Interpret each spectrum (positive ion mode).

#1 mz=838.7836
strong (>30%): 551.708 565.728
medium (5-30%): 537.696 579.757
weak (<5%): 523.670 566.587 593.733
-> Ion formula C52H104NO6+; adduct and structure open. This scan alone may not settle the call. Retention time: 4305 s.

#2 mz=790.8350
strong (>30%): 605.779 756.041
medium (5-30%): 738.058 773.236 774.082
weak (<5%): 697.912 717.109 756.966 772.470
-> Ion formula probably C53H108NO2+. This scan alone may not settle the call. Much of the strong signal is not assigned to this ion. Retention time: 4305 s.

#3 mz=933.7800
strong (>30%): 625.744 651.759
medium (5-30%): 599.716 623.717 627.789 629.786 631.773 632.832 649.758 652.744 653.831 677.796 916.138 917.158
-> Ion formula probably C59H106NaO6+. This ion alone may not settle the call. Retention time: 4306 s.

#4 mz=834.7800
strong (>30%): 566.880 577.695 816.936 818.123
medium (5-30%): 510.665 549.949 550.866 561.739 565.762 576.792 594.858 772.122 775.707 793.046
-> Ion formula probably C53H102NO5+. The selected precursor is its M+2 isotope peak. Retention time: 4306 s.

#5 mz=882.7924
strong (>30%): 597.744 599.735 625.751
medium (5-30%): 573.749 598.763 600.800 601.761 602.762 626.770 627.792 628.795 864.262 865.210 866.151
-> Ion formula probably C57H104NO5+. This scan alone may not settle the call. Retention time: 4306 s.

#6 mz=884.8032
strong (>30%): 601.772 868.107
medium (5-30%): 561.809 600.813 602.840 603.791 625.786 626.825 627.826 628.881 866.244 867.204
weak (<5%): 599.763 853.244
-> Ion formula probably C57H106NO5+. This scan alone may not settle the call. Retention time: 4308 s.

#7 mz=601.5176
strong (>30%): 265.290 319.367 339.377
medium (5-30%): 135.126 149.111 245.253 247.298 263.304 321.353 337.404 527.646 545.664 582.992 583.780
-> Ion formula probably C39H69O4+. This scan alone may not settle the call. Retention time: 4312 s.

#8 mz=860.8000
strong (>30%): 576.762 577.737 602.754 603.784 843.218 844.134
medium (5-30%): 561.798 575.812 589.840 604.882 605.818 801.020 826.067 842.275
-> Ion formula probably C55H106NO5+. This scan alone may not settle the call. Retention time: 4313 s.

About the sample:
Organism or sample type: Homo sapiens
MS platform: LTQ Orbitrap Velos
This injection: method: lipidomics LC-MS/MS positive mode, HSS T3 column, LTQ Orbitrap Velos; treatment: mock infection; time: 48 h; material: primary human airway epithelial cells
Dataset: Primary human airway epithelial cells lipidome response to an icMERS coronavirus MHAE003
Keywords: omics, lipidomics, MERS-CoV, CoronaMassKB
